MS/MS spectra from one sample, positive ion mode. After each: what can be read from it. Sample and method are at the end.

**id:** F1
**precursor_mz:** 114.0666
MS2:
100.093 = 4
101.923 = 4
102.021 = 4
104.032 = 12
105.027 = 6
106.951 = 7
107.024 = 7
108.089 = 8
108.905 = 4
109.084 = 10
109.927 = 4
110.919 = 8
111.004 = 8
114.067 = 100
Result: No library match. No formula scored well. Observed at 0.7 min. Energy setting: 15.

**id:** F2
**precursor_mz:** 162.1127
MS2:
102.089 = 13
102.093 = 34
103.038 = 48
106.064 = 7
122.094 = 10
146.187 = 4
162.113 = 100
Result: Ion formula C7H16NO3+; adduct and structure open. This scan alone may not settle the call. Observed at 0.7 min. Energy setting: 15.

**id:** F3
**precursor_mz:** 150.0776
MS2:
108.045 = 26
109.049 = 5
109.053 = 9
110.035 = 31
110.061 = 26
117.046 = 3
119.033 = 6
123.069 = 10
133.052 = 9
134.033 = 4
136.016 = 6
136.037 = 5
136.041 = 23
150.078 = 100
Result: Ion formula probably C6H8N5+. This scan alone may not settle the call. Some main peaks are unassigned, so the spectrum may be mixed. Observed at 0.8 min. Energy setting: 15.

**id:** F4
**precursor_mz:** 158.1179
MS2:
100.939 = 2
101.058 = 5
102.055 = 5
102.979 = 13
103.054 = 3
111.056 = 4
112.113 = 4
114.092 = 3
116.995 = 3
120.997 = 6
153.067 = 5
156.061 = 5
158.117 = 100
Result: Ion formula probably C8H16NO2+. May be an in-source fragment. Observed at 0.9 min. Energy setting: 15.

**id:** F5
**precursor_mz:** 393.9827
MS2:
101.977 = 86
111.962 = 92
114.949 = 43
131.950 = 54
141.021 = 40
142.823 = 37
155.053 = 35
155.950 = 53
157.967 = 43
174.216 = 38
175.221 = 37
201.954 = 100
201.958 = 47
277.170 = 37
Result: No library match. Formula candidates: C10H10N3O10P2+ (score 0.08, explains 68%). Observed at 1.0 min. Energy setting: 15.

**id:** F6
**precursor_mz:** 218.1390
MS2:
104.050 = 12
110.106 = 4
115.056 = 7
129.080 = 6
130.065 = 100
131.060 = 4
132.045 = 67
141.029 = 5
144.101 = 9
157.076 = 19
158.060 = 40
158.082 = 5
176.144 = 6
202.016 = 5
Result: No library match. No formula scored well. Observed at 1.0 min. Energy setting: 15.

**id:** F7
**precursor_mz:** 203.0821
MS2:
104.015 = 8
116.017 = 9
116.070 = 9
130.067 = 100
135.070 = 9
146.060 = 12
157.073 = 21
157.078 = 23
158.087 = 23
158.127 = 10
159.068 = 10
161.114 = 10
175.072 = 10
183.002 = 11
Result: Ion formula C11H11N2O2+; adduct and structure open. This scan alone may not settle the call. Some main peaks are unassigned, so the spectrum may be mixed. Observed at 1.2 min. Energy setting: 15.

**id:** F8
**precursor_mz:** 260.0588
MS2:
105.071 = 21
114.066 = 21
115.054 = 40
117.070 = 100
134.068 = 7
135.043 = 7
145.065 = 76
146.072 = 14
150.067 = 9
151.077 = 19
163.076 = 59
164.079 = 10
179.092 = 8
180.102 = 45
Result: Ion formula probably C10H14NO5S+. Observed at 1.4 min. Energy setting: 15.
Peak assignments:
  105.071 C8H9+
  115.054 C9H7+
  117.070 C9H9+
  135.043 C8H7O2+
  151.077 C9H11O2+
  163.076 C10H11O2+ (loss of H3NO3S)
  180.102 C10H14NO2+ (loss of SO3)

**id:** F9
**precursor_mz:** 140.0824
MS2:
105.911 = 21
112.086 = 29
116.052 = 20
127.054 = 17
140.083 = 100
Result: Ion formula probably C6H10N3O+. This scan alone may not settle the call. Observed at 1.5 min. Energy setting: 15.

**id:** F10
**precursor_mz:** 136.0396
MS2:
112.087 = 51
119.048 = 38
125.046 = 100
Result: Ion formula probably C7H6NO2+. Some main peaks are unassigned, so the spectrum may be mixed. Observed at 1.5 min. Energy setting: 15.

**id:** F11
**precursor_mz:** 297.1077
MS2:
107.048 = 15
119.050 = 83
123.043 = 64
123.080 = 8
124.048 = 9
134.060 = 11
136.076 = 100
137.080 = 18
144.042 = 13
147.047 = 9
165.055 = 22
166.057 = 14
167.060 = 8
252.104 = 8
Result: Ion formula probably C13H17N2O6+. Observed at 1.8 min. Energy setting: 15.
Peak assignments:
  119.050 C8H7O+
  123.043 C7H7O2+
  123.080 C8H11O+
  134.060 C8H8NO+
  136.076 C8H10NO+
  165.055 C9H9O3+
  167.060 C11H7N2+
Structure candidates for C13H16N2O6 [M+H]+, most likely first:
  Aspartyltyrosine, NC(CC(=O)O)C(=O)NC(Cc1ccc(O)cc1)C(=O)O 0.29
  NC(CC(=O)NC(Cc1ccc(O)cc1)C(=O)O)C(=O)O 0.08
  Tyrosyl-Aspartate, NC(Cc1ccc(O)cc1)C(=O)NC(CC(=O)O)C(=O)O 0.04
  none of these 0.59

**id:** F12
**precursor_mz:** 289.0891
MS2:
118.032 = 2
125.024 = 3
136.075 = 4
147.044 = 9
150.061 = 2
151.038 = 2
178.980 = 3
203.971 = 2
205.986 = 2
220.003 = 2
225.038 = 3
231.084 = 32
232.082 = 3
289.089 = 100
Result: Ion formula probably C10H18NaO8+. This scan alone may not settle the call. Observed at 2.0 min. Energy setting: 15.
Peak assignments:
  125.024 C6H5O3+
  147.044 C9H7O2+
  178.980 C2H4NaO8+
  231.084 C8H16NaO6+ (loss of C2H2O2)
  289.089 C10H18NaO8+ precursor

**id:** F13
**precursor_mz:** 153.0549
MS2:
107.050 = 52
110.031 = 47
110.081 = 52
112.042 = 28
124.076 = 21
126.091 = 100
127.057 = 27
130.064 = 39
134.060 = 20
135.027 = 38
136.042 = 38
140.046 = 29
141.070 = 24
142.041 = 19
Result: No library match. No formula scored well. Mass differences fit CH2O2 to 107.050. Observed at 2.2 min. Energy setting: 15.

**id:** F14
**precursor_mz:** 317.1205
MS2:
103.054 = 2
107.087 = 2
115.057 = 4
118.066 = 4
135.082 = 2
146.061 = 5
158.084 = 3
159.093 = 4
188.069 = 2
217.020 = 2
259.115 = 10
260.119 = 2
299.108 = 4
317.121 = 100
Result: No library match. No formula scored well. Low-mass fragments fit 135.082 C9H11O+, 118.066 C8H8N+, 107.087 C8H11+. Observed at 2.3 min. Energy setting: 15.

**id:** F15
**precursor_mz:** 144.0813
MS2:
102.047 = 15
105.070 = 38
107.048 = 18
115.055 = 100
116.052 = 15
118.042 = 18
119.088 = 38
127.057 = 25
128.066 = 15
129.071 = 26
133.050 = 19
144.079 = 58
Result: Ion formula probably C10H10N+. Observed at 2.3 min. Energy setting: 15.

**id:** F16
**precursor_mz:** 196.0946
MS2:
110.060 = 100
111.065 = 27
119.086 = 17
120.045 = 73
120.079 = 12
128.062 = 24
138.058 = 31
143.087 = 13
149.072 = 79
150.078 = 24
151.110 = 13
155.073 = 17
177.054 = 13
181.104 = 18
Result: Ion formula probably C8H15NNaO3+. May be an in-source fragment. Some main peaks are unassigned, so the spectrum may be mixed. Observed at 2.5 min. Energy setting: 15.

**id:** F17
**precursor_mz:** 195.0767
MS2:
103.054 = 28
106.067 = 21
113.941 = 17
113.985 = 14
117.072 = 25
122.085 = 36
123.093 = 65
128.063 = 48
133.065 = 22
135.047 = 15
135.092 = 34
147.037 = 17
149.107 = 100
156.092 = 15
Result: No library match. No formula scored well. Low-mass fragments fit 123.093 C7H11N2+. Observed at 2.6 min. Energy setting: 15.

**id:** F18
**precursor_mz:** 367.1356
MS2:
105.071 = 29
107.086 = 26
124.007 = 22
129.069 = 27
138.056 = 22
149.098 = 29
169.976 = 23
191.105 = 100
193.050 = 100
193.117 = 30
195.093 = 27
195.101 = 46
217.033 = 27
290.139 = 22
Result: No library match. No formula scored well. Mass differences fit C6H8O6 to 191.105. Low-mass fragments fit 107.086 C8H11+, 105.071 C8H9+. Observed at 2.7 min. Energy setting: 15.

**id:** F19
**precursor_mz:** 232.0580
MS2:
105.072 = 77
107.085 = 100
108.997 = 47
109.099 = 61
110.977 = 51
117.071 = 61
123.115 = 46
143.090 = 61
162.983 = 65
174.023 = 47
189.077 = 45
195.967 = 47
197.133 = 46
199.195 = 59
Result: Ion formula probably C10H11NNaO4+. This ion alone may not settle the call. Some main peaks are unassigned, so the spectrum may be mixed. Observed at 2.7 min. Energy setting: 15.

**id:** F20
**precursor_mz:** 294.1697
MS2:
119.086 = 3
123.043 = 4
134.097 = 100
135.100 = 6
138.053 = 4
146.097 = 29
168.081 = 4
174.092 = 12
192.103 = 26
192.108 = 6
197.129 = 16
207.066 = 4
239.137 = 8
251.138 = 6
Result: Ion formula probably C16H24NO4+. Observed at 2.8 min. Energy setting: 15.
Peak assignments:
  123.043 C7H7O2+
  134.097 C9H12N+
  146.097 C10H12N+
  174.092 C11H12NO+
  192.103 C11H14NO2+

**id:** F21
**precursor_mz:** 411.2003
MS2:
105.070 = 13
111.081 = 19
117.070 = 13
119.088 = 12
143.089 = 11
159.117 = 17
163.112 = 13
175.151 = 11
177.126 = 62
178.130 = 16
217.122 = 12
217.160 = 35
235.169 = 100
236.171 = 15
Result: Ion formula probably C21H31O8+. Observed at 2.9 min. Energy setting: 15.
Peak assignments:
  105.070 C8H9+
  111.081 C7H11O+
  117.070 C9H9+
  159.117 C12H15+
  163.112 C11H15O+
  217.122 C14H17O2+
  217.160 C15H21O+
  235.169 C15H23O2+
Structure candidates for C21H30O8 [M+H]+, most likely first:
  AR-1C4972, CC1CCC2C(C(=O)OC3OC(C(=O)O)C(O)C(O)C3O)=CC3CC(C)(C)CC132 0.19
  none of these 0.81

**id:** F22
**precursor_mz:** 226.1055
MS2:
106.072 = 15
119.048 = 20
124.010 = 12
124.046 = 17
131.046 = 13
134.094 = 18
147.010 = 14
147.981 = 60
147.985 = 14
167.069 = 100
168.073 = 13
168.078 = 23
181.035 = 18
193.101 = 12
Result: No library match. No formula scored well. Observed at 2.9 min. Energy setting: 15.

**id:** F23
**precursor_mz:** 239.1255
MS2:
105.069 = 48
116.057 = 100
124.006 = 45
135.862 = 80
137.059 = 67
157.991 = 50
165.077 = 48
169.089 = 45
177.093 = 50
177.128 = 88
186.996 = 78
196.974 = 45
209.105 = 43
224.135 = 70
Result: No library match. No formula scored well. Observed at 2.9 min. Energy setting: 15.

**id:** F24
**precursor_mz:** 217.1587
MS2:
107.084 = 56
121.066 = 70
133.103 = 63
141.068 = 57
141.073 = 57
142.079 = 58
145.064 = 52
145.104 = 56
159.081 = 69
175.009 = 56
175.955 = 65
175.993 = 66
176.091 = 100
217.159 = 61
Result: Ion formula probably C15H21O+. Some main peaks are unassigned, so the spectrum may be mixed. Observed at 3.1 min. Energy setting: 15.

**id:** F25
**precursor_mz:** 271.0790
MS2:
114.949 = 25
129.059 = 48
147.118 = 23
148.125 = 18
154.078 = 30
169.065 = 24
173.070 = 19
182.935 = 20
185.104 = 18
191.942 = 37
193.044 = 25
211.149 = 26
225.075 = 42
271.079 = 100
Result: Ion formula probably C15H12NO4+. What was isolated is the M+1 isotope of that ion. Observed at 3.1 min. Energy setting: 15.

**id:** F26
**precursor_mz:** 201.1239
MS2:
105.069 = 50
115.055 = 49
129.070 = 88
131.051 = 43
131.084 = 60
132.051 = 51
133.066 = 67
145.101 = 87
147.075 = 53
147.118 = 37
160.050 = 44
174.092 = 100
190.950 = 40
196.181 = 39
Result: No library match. No formula scored well. Low-mass fragments fit 147.075 C5H11N2O3+. The spectrum may be mixed. Observed at 3.2 min. Energy setting: 15.

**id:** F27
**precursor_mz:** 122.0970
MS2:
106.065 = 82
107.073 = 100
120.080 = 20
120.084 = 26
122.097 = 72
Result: [M+H]+ of C8H11N; best candidate, uncertain: N,N-Dimethylaniline, CN(C)c1ccccc1. Observed at 3.3 min. Energy setting: 15.
Peak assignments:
  106.065 C7H8N+ (loss of CH4)
  122.097 C8H12N+ precursor
Structure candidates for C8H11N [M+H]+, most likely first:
  N,N-Dimethylaniline, CN(C)c1ccccc1 0.58
  2,4,6-Trimethylpyridine, Cc1cc(C)nc(C)c1 0.05
  none of these 0.37

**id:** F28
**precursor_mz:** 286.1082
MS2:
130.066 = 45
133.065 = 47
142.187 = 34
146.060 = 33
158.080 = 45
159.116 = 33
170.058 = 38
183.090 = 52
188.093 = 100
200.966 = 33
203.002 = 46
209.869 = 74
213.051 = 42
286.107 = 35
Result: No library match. No formula scored well. Low-mass fragments fit 130.066 C9H8N+. Observed at 3.3 min. Energy setting: 15.

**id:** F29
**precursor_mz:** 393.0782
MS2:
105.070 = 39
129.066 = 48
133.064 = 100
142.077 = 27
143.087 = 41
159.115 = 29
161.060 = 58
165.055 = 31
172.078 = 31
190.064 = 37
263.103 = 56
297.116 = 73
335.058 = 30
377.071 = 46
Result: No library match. No formula scored well. Observed at 3.4 min. Energy setting: 15.

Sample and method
MS platform: Waters SYNAPT G2-S
